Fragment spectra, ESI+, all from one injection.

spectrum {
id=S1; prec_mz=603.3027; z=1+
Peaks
(89.0597 100) = C4H9O2+, (143.0338 71) = C6H7O4+, (145.0494 56) = C6H9O4+
(225.0063 43) = C6H9O7S+, (133.0859 38), (71.0858 33) = C5H11+
(57.0703 30) = C4H9+, (85.1012 30) = C6H13+, (206.9958 15) = C6H7O6S+
(99.0440 13) = C5H7O2+, (177.1121 11) = C8H17O4+, (73.0650 10) = C4H9O+
(87.0441 8) = C4H7O2+, (447.3454 8), (73.0286 7) = C3H5O2+
(283.1743 6) = C12H27O7+, (229.2152 6) = C14H29O2+, (135.0111 5) = C4H7O3S+
(117.0908 4) = C6H13O2+, (99.0074 4) = C4H3O3+, (83.0855 4) = C6H11+
(179.0005 4) = C5H7O5S+
}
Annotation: Likely formula C26H50O13S ([M+H]+, ion C26H51O13S+). (p = 0.82). Elutes at 5.4 min.

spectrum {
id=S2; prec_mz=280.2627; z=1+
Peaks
(280.2629 100) = C18H34NO+ precursor, (133.0649 26), (95.0855 25) = C7H11+ loss of C11H23NO
(81.0700 24) = C6H9+ loss of C12H25NO, (69.0702 14) = C5H9+, (67.0545 14) = C5H7+
(109.1011 13) = C8H13+ loss of C10H21NO, (250.2528 11) = C17H32N+ loss of CH2O, (83.0856 10) = C6H11+ loss of C12H23NO
(55.0547 10) = C4H7+, (56.0499 9) = C3H6N+, (262.2528 9) = C18H32N+ loss of H2O
(93.0699 9) = C7H9+ loss of C11H25NO, (257.9665 8), (107.0855 8) = C8H11+ loss of C10H23NO
(121.1013 8), (234.9506 8), (57.0704 7) = C4H9+
(86.0965 7) = C5H12N+ loss of C13H22O, (172.9525 7), (123.1164 7) = C9H15+ loss of C9H19NO
(135.1172 6) = C10H15+ loss of C8H19NO
}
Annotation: The ion is C18H34NO+. (p = 0.99). Elutes at 5.8 min.

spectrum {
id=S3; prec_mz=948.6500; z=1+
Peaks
(412.2845 100) = C26H38NO3+, (430.2949 53) = C26H40NO4+, (337.2520 48) = C24H33O+
(466.3159 40) = C26H44NO6+, (448.3053 26) = C26H42NO5+, (319.2416 21) = C24H31+
(209.1324 12) = C16H17+, (158.0811 10) = C7H12NO3+, (76.0395 10) = C2H6NO2+
(227.1432 9) = C16H19O+, (413.2876 8), (213.1637 6) = C16H21+
(227.1786 5) = C17H23+, (199.1478 5) = C15H19+, (431.2977 4)
(159.1167 4), (338.2546 3), (467.3192 3)
(211.1479 3), (225.1636 3), (223.1481 2)
(241.1945 2)
}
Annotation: [2M+NH4]+ of C26H43NO6; probably glycocholic acid, CC(CCC(=O)NCC(=O)O)C1CCC2C3C(O)CC4CC(O)CCC4(C)C3CC(O)C12C or a near isomer. Another ion of the same compound would help confirm this. (p = 0.87). Elutes at 4.5 min.

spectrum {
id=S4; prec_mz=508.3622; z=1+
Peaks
(454.3312 100) = C29H44NO3+ loss of 3 H2O, (329.1996 91), (347.2103 87) = C20H29NO4+•
(465.1824 81), (259.1576 81) = C16H21NO2+•, (303.1833 80) = C18H25NO3+•
(233.1422 52), (379.2993 42) = C27H39O+ loss of C2H11NO5, (215.1318 39)
(85.0284 37) = C4H5O2+, (265.1642 30) = C12H25O6+, (95.0855 27) = C7H11+
(145.1011 26) = C11H13+, (81.0699 26) = C6H9+, (159.1168 24) = C12H15+
(253.1956 23) = C19H25+, (283.1752 23), (508.3572 22) = C29H50NO6+ precursor
(491.3314 21), (401.2208 20), (285.1723 19)
(109.1012 19) = C8H13+
}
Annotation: Tentative composition C29H50NO6+. (p = 0.77). Elutes at 5.3 min.

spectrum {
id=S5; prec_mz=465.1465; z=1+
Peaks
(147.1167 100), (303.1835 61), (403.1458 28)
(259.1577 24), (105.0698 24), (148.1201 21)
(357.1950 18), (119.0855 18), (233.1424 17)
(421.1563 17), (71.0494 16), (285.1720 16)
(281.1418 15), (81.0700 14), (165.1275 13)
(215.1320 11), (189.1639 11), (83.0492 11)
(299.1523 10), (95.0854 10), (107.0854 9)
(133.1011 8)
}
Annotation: Mass differences fit CO2 to 421.1563. By mass alone: 165.1275 C11H17O+, 147.1167 C11H15+, 119.0855 C9H11+, 107.0854 C8H11+, 105.0698 C8H9+, 95.0854 C7H11+, 83.0492 C5H7O+, 81.0700 C6H9+, 71.0494 C4H7O+. Ranked ion formulas (unconfirmed): C17H29N4O7S2+ (score 0.09, explains 100%). Elutes at 5.3 min.

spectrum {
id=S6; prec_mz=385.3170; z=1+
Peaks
(385.3168 100) = C20H41N4O3+ precursor, (165.0886 34) = C8H11N3O+•, (158.0925 34) = C6H12N3O2+
(175.1191 19) = C6H15N4O2+, (70.0654 16) = C4H8N+, (116.0706 15) = C5H10NO2+
(282.2786 14) = C18H36NO+ loss of C2H5N3O2, (95.0855 13) = C7H11+, (119.0854 13) = C9H11+
(112.0869 11) = C5H10N3+, (368.2874 10), (326.2686 10) = C19H36NO3+ loss of CH5N3
(81.0700 10) = C6H9+, (109.1011 10) = C8H13+, (350.3067 9)
(115.0866 9) = C5H11N2O+, (341.1541 7), (121.1012 7)
(147.1169 7) = C11H15+, (107.0855 7) = C8H11+, (84.0809 6) = C5H10N+
(69.0702 6) = C5H9+
}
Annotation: [M+H]+ of C20H40N4O3; probably C14:0 N-Acyl Arginine, CCCCCCCCCCCCCC(=O)NC(CCCN=C(N)N)C(=O)O or a near isomer. Class: Carboxylic acids and derivatives. (p = 0.83). Elutes at 5.8 min.
Ranked candidates for C20H40N4O3 [M+H]+: 0.34 C14:0 N-Acyl Arginine, CCCCCCCCCCCCCC(=O)NC(CCCN=C(N)N)C(=O)O; 0.66 none of these

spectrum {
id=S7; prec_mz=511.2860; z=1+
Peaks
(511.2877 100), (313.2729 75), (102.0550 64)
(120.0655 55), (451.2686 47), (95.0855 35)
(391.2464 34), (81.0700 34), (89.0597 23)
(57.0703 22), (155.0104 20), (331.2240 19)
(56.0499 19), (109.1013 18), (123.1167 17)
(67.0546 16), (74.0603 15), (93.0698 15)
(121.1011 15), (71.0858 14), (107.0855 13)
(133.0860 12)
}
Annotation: Mass differences fit C6H12O6 to 331.2240. By mass alone: 123.1167 C9H15+, 120.0655 C4H10NO3+, 109.1013 C8H13+, 107.0855 C8H11+, 102.0550 C4H8NO2+, 95.0855 C7H11+, 93.0698 C7H9+, 89.0597 C4H9O2+, 81.0700 C6H9+, 74.0603 C3H8NO+, 71.0858 C5H11+, 67.0546 C5H7+, 57.0703 C4H9+, 56.0499 C3H6N+. Possible markers: 89.0597 (polyethylene glycol unit). Elutes at 6.1 min.

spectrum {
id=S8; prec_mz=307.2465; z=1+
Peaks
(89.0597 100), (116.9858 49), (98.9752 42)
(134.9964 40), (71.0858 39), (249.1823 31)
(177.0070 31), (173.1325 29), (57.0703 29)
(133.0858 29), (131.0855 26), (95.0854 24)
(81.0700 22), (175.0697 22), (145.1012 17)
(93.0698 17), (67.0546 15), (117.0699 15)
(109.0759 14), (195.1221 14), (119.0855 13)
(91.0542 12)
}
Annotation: By mass alone: 119.0855 C9H11+, 95.0854 C7H11+, 93.0698 C7H9+, 91.0542 C7H7+, 89.0597 C4H9O2+, 81.0700 C6H9+, 71.0858 C5H11+, 67.0546 C5H7+, 57.0703 C4H9+. Possible markers: 89.0597 (polyethylene glycol unit). Elutes at 5.4 min.

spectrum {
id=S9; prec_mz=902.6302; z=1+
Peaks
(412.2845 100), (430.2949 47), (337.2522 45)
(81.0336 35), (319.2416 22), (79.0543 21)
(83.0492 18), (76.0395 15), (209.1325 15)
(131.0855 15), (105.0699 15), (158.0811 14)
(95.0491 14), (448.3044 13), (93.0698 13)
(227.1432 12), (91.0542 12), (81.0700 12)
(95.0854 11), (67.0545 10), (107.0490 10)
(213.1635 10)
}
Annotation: By mass alone: 158.0811 C7H12NO3+, 131.0855 C10H11+, 107.0490 C7H7O+, 105.0699 C8H9+, 95.0854 C7H11+, 95.0491 C6H7O+, 93.0698 C7H9+, 91.0542 C7H7+, 83.0492 C5H7O+, 81.0700 C6H9+, 81.0336 C5H5O+, 79.0543 C6H7+, 76.0395 C2H6NO2+, 67.0545 C5H7+. Elutes at 4.5 min.

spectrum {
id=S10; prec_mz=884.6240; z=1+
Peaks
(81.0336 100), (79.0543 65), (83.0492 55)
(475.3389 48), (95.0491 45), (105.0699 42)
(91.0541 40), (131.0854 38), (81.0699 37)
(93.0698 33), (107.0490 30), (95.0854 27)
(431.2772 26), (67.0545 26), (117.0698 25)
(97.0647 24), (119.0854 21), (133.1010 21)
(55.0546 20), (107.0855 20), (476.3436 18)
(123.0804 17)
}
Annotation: By mass alone: 131.0854 C10H11+, 123.0804 C8H11O+, 119.0854 C9H11+, 117.0698 C9H9+, 107.0855 C8H11+, 107.0490 C7H7O+, 105.0699 C8H9+, 97.0647 C6H9O+, 95.0854 C7H11+, 95.0491 C6H7O+, 93.0698 C7H9+, 91.0541 C7H7+, 83.0492 C5H7O+, 81.0699 C6H9+, 81.0336 C5H5O+, 79.0543 C6H7+, 67.0545 C5H7+, 55.0546 C4H7+. Possible markers: 91.0541 (benzyl or tropylium). Elutes at 5.0 min.

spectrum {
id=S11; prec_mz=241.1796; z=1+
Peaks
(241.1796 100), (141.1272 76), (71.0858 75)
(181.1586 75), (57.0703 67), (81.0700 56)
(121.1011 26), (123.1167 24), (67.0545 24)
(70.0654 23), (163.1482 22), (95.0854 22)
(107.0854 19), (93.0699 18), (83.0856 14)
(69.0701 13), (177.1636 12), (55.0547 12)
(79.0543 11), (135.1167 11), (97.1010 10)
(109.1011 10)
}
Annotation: Mass differences fit C2H4O2 to 181.1586, CH2O2 + H2O to 177.1636. By mass alone: 163.1482 C12H19+, 135.1167 C10H15+, 123.1167 C9H15+, 109.1011 C8H13+, 107.0854 C8H11+, 97.1010 C7H13+, 95.0854 C7H11+, 93.0699 C7H9+, 83.0856 C6H11+, 81.0700 C6H9+, 79.0543 C6H7+, 71.0858 C5H11+, 69.0701 C5H9+, 67.0545 C5H7+, 57.0703 C4H9+, 55.0547 C4H7+. Elutes at 5.2 min.

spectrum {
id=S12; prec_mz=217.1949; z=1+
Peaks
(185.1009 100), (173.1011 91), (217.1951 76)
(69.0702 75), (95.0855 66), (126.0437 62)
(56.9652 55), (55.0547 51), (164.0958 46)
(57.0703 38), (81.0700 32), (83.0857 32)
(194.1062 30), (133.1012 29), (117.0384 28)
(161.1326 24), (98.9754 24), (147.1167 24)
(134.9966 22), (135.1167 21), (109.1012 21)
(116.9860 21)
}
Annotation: Tentative composition C16H25+. Elutes at 5.9 min.

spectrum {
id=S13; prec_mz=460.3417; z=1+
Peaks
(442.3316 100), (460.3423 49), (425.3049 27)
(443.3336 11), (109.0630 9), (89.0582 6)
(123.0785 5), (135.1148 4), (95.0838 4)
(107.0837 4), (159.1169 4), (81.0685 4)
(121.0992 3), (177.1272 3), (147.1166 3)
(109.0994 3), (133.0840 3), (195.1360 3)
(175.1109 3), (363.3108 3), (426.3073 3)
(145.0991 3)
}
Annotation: Mass differences fit H2O to 442.3316, H2O + NH3 to 425.3049. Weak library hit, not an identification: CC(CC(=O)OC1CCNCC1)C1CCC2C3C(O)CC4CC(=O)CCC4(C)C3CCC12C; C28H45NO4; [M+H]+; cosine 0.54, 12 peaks. Elutes at 5.9 min.

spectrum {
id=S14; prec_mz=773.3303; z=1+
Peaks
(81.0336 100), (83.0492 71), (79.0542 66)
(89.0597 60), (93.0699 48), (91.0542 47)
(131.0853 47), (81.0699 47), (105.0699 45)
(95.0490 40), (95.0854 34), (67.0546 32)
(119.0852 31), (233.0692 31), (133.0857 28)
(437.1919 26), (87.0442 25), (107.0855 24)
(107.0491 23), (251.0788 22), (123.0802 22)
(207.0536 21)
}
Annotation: By mass alone: 131.0853 C10H11+, 119.0852 C9H11+, 107.0855 C8H11+, 107.0491 C7H7O+, 105.0699 C8H9+, 95.0854 C7H11+, 93.0699 C7H9+, 91.0542 C7H7+, 89.0597 C4H9O2+, 87.0442 C4H7O2+, 83.0492 C5H7O+, 81.0699 C6H9+, 81.0336 C5H5O+, 79.0542 C6H7+, 67.0546 C5H7+. Possible markers: 91.0542 (benzyl or tropylium), 89.0597 (polyethylene glycol unit). Elutes at 5.5 min.

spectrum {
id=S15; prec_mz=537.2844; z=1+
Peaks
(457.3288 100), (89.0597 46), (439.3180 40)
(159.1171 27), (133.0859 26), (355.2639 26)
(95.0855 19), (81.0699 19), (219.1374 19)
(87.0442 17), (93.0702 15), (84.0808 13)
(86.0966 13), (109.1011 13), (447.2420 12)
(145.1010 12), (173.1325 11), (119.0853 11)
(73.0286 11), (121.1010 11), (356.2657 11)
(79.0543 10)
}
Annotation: Mass differences fit SO3 to 457.3288. By mass alone: 173.1325 C13H17+, 159.1171 C12H15+, 145.1010 C11H13+, 119.0853 C9H11+, 109.1011 C8H13+, 95.0855 C7H11+, 93.0702 C7H9+, 89.0597 C4H9O2+, 87.0442 C4H7O2+, 86.0966 C5H12N+, 84.0808 C5H10N+, 81.0699 C6H9+, 79.0543 C6H7+, 73.0286 C3H5O2+. Possible markers: 89.0597 (polyethylene glycol unit). Elutes at 4.8 min.

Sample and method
Sample origin: Homo sapiens
Instrument: Q Exactive
Study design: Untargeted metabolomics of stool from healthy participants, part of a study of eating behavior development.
Method: C18 RP-UHPLC, Q Exactive, positive mode
Clinical group: healthy
Extract: ethanol-water (9:1)
Material: stool
Title: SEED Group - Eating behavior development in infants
